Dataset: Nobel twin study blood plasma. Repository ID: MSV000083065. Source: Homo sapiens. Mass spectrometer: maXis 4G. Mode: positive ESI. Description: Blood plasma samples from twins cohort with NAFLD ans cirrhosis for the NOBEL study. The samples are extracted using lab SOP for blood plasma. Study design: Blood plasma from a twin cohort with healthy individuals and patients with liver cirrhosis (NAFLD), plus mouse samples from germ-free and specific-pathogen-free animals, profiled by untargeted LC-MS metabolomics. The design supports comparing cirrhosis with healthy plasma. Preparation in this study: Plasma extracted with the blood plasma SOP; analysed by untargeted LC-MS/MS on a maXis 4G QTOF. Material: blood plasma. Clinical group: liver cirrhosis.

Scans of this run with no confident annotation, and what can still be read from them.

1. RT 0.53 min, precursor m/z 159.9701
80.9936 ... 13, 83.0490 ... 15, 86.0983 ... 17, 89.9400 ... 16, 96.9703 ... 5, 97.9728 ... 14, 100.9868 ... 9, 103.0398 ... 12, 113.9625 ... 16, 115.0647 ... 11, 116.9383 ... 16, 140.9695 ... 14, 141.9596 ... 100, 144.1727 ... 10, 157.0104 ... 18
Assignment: Ion formula probably C4H2NO4S+. This scan alone may not settle the call.

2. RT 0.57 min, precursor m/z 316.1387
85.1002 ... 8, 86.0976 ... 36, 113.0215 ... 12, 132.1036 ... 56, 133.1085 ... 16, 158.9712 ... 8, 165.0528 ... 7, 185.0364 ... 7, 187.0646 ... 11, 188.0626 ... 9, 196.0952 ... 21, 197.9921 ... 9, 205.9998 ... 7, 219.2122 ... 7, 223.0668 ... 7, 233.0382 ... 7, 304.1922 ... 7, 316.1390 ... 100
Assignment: Ion formula probably C12H23NNaO7+. This ion alone may not settle the call.

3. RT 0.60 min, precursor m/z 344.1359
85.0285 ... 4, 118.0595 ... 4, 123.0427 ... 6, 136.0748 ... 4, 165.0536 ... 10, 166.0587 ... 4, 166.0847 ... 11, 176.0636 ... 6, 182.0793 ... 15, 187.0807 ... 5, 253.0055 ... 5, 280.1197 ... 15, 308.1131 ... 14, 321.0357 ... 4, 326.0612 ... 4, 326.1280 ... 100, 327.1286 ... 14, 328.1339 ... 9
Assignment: The ion is C15H22NO8+. This scan alone may not settle the call.

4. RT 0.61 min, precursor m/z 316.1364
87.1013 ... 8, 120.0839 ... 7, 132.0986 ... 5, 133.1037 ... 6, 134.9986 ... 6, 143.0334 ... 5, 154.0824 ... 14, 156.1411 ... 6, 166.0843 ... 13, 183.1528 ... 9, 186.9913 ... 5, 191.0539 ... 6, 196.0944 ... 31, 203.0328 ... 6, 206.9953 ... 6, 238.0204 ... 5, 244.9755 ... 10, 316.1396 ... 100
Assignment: The ion is C12H23NNaO7+. This ion alone may not settle the call.

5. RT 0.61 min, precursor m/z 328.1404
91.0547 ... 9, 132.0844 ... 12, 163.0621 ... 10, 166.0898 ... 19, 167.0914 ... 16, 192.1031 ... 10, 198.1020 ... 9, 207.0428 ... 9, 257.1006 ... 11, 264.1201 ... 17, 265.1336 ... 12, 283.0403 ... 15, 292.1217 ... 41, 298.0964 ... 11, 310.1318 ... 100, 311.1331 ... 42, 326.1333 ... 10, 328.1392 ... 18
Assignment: The ion is C15H22NO7+. This scan alone may not settle the call.

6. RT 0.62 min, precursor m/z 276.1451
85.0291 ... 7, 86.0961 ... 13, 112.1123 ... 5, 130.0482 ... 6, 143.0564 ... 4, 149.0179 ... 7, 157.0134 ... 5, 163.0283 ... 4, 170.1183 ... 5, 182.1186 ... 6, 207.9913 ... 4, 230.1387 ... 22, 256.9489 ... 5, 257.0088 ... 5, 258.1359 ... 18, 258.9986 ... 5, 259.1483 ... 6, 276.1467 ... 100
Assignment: Ion formula probably C12H22NO6+.

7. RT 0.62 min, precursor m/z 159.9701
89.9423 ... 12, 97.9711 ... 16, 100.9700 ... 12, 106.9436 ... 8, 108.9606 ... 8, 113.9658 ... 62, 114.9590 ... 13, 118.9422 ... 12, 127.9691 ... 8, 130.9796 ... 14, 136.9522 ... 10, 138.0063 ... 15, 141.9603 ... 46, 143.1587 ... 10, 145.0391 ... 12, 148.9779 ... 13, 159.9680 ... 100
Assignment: Reads as inorganic or metal-containing ion. Confidence 0.65.

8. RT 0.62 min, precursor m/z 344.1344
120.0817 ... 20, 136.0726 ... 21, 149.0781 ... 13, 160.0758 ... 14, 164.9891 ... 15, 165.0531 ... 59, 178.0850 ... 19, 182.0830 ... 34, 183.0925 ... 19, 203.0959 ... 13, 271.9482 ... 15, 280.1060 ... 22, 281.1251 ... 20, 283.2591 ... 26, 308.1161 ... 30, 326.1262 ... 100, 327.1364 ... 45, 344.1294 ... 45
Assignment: Ion formula probably C15H22NO8+.

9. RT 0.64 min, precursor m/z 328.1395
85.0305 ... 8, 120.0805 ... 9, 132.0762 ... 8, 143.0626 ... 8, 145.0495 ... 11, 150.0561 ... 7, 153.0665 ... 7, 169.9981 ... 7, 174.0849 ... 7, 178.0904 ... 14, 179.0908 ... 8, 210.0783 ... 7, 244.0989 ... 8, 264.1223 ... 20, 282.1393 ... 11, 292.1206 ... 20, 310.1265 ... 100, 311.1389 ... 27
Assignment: Ion formula probably C15H22NO7+.

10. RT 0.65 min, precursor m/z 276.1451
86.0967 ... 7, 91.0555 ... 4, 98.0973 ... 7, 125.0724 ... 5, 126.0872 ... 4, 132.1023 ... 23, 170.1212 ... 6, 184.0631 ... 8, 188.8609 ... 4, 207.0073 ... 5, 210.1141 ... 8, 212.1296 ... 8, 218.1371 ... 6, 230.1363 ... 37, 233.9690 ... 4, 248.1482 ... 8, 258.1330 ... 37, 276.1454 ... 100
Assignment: Ion formula probably C12H22NO6+.

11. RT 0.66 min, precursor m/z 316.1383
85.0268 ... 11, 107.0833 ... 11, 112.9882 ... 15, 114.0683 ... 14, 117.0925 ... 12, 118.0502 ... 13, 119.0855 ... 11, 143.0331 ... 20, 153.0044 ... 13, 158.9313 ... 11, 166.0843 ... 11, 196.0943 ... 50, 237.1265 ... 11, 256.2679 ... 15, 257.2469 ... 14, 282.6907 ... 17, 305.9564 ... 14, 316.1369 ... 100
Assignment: Ion formula probably C12H23NNaO7+. This scan alone may not settle the call.

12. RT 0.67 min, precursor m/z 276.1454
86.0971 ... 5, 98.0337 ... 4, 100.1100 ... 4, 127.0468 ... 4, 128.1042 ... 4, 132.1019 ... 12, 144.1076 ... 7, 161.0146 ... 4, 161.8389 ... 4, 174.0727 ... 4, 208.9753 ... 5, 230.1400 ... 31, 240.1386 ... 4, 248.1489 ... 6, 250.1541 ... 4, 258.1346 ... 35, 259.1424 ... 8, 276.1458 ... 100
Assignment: Ion formula probably C12H22NO6+. Confidence 0.78.
Peaks:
  m/z 86.0971 C5H12N+
  m/z 132.1019 C6H14NO2+
  m/z 230.1400 C11H20NO4+ loss of CH2O2
  m/z 248.1489 C11H22NO5+ loss of CO
  m/z 258.1346 C12H20NO5+ loss of H2O
  m/z 276.1458 C12H22NO6+ precursor

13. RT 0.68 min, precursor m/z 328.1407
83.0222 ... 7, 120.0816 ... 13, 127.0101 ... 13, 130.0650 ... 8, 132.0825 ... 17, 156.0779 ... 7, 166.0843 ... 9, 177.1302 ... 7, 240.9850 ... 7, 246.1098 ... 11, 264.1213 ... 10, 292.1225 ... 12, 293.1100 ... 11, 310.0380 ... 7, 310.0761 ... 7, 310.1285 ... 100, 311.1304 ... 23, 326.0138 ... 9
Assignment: Ion formula probably C15H22NO7+. Confidence 0.78.
Peaks:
  m/z 120.0816 C8H10N+
  m/z 130.0650 C9H8N+
  m/z 310.1285 C15H20NO6+ loss of H2O

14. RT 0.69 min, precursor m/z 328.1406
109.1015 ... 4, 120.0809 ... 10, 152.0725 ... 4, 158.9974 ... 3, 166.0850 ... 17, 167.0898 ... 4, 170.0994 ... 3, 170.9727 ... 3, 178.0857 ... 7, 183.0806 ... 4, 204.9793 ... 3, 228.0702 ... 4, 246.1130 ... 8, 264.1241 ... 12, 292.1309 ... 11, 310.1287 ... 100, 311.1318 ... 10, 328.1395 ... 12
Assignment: Ion formula probably C15H22NO7+. Confidence 0.83.
Peaks:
  m/z 120.0809 C8H10N+
  m/z 246.1130 C14H16NO3+ loss of CH6O4
  m/z 264.1241 C14H18NO4+ loss of CH2O2 + H2O
  m/z 310.1287 C15H20NO6+ loss of H2O
  m/z 328.1395 C15H22NO7+ precursor

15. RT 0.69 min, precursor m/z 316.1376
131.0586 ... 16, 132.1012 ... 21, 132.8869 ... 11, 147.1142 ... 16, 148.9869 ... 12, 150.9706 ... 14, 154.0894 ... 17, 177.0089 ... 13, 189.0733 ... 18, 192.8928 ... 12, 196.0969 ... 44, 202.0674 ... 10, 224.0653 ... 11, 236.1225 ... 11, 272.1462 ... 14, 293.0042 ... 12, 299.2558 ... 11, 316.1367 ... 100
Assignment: The ion is C12H23NNaO7+. This ion alone may not settle the call.

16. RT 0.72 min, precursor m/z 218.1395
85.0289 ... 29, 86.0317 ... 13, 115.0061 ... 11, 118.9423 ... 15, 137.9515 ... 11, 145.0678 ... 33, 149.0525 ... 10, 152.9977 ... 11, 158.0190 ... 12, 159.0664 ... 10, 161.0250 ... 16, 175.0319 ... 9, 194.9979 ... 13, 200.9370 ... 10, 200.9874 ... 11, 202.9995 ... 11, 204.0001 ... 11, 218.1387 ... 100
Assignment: Ion formula probably C10H20NO4+.

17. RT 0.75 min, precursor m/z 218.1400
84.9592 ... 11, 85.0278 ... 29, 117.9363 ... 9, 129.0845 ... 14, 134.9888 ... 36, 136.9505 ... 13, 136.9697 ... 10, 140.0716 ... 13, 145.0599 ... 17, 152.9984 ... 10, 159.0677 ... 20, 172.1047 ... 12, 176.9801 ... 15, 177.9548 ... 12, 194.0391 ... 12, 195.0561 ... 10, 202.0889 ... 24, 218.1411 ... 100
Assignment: Neutral losses: C3H9N to 159.0677.

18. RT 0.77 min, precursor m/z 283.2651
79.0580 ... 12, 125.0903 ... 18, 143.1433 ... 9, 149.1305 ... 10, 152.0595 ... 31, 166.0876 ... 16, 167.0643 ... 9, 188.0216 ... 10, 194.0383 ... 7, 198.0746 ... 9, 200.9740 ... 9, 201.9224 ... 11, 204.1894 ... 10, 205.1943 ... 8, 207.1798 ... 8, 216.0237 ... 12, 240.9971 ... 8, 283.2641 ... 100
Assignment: Ion formula probably C18H35O2+. This scan alone may not settle the call.

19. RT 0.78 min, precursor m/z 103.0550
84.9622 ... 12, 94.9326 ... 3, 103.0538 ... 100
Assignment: The ion is C8H7+. May be an in-source fragment.

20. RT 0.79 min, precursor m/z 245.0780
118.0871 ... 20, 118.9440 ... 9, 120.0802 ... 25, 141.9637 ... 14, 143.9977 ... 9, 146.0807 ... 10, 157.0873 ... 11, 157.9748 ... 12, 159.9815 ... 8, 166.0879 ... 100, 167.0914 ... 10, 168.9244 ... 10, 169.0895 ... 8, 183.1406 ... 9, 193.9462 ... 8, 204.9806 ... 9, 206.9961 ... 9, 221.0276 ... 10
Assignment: Small ions: 166.0879 C9H12NO2+, 157.0873 C8H13O3+, 146.0807 C6H12NO3+, 118.0871 C5H12NO2+.

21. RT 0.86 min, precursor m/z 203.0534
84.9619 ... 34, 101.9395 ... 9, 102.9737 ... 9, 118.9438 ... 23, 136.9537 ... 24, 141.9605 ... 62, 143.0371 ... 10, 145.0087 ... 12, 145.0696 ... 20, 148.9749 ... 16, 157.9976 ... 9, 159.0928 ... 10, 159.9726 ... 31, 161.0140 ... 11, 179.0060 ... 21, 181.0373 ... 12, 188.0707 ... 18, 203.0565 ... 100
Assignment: Unknown.

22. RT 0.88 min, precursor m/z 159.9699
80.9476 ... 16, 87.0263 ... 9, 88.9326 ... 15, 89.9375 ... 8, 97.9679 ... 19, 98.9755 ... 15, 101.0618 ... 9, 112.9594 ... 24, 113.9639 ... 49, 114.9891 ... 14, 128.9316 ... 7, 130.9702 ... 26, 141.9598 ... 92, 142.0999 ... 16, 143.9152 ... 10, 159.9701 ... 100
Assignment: Reads as inorganic or metal-containing ion. Confidence 0.65.

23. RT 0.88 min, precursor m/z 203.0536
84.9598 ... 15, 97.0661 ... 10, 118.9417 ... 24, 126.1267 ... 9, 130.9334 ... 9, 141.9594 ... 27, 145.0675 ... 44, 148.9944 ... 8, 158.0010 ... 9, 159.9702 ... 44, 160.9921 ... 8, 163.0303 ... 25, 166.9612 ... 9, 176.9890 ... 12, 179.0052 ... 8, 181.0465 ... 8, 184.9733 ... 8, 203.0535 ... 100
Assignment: No confident match or formula.

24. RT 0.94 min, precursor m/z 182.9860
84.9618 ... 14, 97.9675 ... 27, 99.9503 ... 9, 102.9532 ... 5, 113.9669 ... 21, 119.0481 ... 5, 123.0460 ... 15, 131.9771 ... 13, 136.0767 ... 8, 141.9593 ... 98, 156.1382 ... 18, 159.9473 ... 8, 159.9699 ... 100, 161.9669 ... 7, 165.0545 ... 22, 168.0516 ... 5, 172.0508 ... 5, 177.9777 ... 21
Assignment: Reads as inorganic or metal-containing ion. Confidence 0.80.

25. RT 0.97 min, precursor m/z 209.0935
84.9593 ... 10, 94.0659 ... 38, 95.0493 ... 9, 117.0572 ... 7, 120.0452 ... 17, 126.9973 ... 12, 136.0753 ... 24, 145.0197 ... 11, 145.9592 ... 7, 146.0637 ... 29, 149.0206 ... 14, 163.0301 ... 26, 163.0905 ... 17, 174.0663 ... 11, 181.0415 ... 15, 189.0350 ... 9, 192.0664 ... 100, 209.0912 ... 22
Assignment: Tentatively Kynurenine, Nc1ccccc1C(=O)CC(N)C(=O)O (C10H12N2O3, [M+H]+). Confidence 0.56.
Peaks:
  m/z 94.0659 C6H8N+
  m/z 95.0493 C6H7O+
  m/z 120.0452 C7H6NO+ loss of C3H7NO2
  m/z 136.0753 C8H10NO+ loss of C2H3NO2
  m/z 192.0664 C10H10NO3+ loss of NH3
  m/z 209.0912 C10H13N2O3+ precursor
Ranked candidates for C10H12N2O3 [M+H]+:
  Kynurenine, Nc1ccccc1C(=O)CC(N)C(=O)O, p=0.56
  none of these, p=0.44
